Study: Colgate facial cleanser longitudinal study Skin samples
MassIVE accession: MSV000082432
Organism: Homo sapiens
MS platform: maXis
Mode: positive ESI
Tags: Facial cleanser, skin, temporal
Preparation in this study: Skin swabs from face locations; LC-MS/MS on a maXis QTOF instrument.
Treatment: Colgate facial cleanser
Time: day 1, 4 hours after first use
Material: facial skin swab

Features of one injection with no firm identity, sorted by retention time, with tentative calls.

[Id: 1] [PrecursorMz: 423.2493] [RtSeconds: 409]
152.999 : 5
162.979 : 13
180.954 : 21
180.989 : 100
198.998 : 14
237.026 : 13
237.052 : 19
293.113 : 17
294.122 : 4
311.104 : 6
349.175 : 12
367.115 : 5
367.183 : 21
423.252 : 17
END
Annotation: [M+H]+ of C20H39O7P, probably dibutyl 2-dibutoxyphosphorylbutanedioate, CCCCOC(=O)CC(C(=O)OCCCC)P(=O)(OCCCC)OCCCC. (p = 0.72).
Peak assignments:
- 162.979: C4H4O5P+
- 180.989: C4H6O6P+
- 237.052: C8H14O6P+ (loss of C12H26O)
- 293.113: C12H22O6P+ (loss of C8H18O)
- 349.175: C16H30O6P+ (loss of C4H10O)
- 423.252: C20H40O7P+ (precursor)
Candidates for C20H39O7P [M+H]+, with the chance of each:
- 0.72 dibutyl 2-dibutoxyphosphorylbutanedioate, CCCCOC(=O)CC(C(=O)OCCCC)P(=O)(OCCCC)OCCCC
- 0.28 not listed

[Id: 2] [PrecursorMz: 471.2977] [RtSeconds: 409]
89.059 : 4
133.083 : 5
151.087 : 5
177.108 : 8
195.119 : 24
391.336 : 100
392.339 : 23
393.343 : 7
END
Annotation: Tentative composition C22H47O8S+. This ion alone may not settle the call. Some main peaks are unassigned, so the spectrum may be mixed.

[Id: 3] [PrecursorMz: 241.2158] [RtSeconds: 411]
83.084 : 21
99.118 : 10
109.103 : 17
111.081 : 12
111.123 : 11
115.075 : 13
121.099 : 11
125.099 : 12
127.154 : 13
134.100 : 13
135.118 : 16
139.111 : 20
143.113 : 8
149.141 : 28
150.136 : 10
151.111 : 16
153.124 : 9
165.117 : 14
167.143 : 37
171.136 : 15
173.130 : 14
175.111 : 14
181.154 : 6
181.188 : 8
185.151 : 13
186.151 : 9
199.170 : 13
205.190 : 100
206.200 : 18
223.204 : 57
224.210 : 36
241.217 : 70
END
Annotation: The ion is C15H29O2+. This scan alone may not settle the call. Some main peaks are unassigned, so the spectrum may be mixed.

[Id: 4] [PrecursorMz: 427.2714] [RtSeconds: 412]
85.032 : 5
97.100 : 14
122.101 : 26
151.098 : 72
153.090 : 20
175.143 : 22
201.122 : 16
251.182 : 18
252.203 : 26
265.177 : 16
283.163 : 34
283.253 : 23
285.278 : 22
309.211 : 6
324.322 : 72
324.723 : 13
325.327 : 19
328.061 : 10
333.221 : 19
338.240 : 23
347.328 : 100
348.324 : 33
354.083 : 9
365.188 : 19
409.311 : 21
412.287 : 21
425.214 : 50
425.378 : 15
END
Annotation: The ion is C20H43O7S+. This scan alone may not settle the call. Some main peaks are unassigned, so the spectrum may be mixed.

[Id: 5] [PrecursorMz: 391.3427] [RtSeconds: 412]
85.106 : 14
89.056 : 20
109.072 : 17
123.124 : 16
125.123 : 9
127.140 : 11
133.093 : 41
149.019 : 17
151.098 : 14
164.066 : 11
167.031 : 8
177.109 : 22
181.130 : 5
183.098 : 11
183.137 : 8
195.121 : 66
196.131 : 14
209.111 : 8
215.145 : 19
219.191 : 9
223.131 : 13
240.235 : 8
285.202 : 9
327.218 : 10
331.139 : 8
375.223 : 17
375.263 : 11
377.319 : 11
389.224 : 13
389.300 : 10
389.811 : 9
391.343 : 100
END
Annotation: Tentative composition C22H47O5+. This scan alone may not settle the call. Some main peaks are unassigned, so the spectrum may be mixed.

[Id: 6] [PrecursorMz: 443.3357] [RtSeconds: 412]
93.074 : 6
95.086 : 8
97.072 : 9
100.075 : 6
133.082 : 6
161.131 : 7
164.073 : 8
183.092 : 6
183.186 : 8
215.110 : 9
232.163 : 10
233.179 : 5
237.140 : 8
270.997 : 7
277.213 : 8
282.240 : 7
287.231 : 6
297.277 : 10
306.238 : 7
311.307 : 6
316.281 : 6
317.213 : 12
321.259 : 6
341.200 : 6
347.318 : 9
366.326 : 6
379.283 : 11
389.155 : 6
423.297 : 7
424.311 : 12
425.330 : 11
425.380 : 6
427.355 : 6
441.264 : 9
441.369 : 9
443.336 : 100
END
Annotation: Tentative composition C23H48NaO6+. This ion alone may not settle the call.

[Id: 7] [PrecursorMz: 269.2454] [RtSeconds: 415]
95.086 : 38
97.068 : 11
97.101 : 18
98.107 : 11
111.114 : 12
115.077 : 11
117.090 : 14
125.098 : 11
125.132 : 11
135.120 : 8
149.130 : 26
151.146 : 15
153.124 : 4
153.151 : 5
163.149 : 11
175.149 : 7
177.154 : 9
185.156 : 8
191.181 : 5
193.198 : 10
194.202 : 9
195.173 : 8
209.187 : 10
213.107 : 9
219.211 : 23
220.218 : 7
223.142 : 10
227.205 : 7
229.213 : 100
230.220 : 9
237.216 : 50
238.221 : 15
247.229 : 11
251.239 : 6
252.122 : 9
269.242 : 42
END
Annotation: Tentative composition C17H33O2+. Some main peaks are unassigned, so the spectrum may be mixed.

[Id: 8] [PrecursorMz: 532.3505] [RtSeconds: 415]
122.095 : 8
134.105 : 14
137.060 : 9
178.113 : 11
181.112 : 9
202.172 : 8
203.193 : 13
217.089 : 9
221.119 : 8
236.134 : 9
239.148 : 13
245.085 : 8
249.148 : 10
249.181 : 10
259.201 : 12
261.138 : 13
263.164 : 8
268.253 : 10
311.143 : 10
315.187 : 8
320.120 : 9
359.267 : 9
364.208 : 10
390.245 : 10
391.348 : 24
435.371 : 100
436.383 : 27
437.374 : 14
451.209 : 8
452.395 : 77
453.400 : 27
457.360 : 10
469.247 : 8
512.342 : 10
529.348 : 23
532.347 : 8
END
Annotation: Tentative composition C24H54NO9S+. This scan alone may not settle the call.

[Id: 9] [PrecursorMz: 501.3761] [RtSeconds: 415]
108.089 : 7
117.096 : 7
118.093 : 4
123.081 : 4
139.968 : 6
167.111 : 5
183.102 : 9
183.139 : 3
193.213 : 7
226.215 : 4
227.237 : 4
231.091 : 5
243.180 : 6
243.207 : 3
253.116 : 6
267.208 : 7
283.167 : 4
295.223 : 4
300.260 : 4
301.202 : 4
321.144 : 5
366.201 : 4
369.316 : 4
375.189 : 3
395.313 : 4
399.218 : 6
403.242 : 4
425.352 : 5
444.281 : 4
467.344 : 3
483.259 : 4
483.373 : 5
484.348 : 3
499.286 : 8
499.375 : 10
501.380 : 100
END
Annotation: Tentative composition C26H54NaO7+. This ion alone may not settle the call.

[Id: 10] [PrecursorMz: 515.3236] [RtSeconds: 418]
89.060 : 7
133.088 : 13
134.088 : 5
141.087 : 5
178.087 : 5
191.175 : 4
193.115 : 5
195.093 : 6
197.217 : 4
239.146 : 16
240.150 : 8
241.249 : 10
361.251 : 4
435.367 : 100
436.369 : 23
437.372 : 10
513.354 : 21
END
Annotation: Likely formula C24H50O9S ([M+H]+, ion C24H51O9S+). This scan alone may not settle the call. (p = 0.70).
Peak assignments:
- 89.060: C4H9O2+
- 239.146: C14H23OS+
- 435.367: C24H51O6+ (loss of SO3)
Candidates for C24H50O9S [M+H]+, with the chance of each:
- 0.24 CCCCCCCCCCCCCCOCCOCCOCCOCCOCCOS(=O)(=O)O
- 0.76 not listed

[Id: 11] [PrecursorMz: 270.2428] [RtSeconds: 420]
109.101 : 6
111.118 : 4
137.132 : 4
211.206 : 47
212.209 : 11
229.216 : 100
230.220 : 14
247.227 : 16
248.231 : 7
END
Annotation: Tentative composition C16H32NO2+. (p = 0.84).
Peak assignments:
- 109.101: C8H13+ (loss of C8H19NO2)
- 111.118: C8H15+ (loss of C8H17NO2)
- 137.132: C10H17+ (loss of C6H15NO2)
- 211.206: C14H27O+ (loss of C2H5NO)
- 229.216: C14H29O2+ (loss of C2H3N)

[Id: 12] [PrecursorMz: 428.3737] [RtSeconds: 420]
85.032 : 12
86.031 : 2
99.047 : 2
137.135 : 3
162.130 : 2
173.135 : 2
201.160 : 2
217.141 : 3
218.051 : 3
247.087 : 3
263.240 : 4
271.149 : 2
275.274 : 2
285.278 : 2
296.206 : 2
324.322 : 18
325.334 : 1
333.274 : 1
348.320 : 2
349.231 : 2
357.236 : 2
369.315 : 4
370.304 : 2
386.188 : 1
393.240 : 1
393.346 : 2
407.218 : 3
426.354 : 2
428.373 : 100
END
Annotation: Tentative composition C25H50NO4+.

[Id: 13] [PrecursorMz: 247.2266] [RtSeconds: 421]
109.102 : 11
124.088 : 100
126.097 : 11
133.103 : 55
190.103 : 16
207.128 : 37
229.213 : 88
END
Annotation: Tentative composition C14H31O3+. This scan alone may not settle the call.

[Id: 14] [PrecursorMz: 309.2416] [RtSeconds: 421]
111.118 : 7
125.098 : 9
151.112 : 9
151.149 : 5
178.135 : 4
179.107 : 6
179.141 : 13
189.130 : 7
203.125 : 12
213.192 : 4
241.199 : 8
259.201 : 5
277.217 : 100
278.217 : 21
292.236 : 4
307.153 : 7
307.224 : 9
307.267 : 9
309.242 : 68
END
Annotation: Likely formula C19H32O3 ([M+H]+, ion C19H33O3+). This scan alone may not settle the call. (p = 0.71).
Peak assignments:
- 111.118: C8H15+ (loss of C11H18O3)
- 151.112: C10H15O+ (loss of C9H18O2)
- 151.149: C11H19+ (loss of C8H14O3)
- 179.107: C11H15O2+ (loss of C8H18O)
- 277.217: C18H29O2+ (loss of CH4O)
- 309.242: C19H33O3+ (precursor)

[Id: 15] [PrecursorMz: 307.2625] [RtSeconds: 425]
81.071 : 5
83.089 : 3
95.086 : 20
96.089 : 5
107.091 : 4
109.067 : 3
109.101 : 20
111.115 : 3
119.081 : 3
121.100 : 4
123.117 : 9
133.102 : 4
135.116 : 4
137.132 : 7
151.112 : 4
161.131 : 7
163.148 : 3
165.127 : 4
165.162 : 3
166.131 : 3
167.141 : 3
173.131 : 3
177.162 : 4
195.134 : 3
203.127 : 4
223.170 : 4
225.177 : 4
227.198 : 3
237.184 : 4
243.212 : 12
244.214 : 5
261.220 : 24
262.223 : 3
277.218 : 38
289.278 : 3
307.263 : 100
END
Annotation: A weak lead: FA 18:3 ethyl ester, C20H34O2, [M+H]+. (p = 0.54).
Peak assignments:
- 81.071: C6H9+
- 95.086: C7H11+
- 109.101: C8H13+ (loss of C12H22O2)
- 121.100: C9H13+ (loss of C11H22O2)
- 123.117: C9H15+ (loss of C11H20O2)
- 133.102: C10H13+ (loss of C10H22O2)
- 135.116: C10H15+ (loss of C10H20O2)
- 137.132: C10H17+ (loss of C10H18O2)
- 151.112: C10H15O+ (loss of C10H20O)
- 161.131: C12H17+ (loss of C8H18O2)
- 163.148: C12H19+ (loss of C8H16O2)
- 165.127: C11H17O+ (loss of C9H18O)
- 177.162: C13H21+ (loss of C7H14O2)
- 223.170: C14H23O2+ (loss of C6H12)
- 227.198: C14H27O2+ (loss of C6H8)
- 237.184: C15H25O2+ (loss of C5H10)
- 261.220: C18H29O+ (loss of C2H6O)
- 277.218: C18H29O2+ (loss of C2H6)
- 307.263: C20H35O2+ (precursor)

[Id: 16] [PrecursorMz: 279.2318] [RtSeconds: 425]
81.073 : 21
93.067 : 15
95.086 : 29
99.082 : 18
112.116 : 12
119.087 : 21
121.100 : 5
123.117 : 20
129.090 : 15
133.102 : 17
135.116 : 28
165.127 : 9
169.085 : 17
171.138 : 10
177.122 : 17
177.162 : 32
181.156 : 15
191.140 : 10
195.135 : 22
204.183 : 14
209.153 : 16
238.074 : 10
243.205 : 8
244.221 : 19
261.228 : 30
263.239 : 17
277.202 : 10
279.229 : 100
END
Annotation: The ion is C18H31O2+. This scan alone may not settle the call.
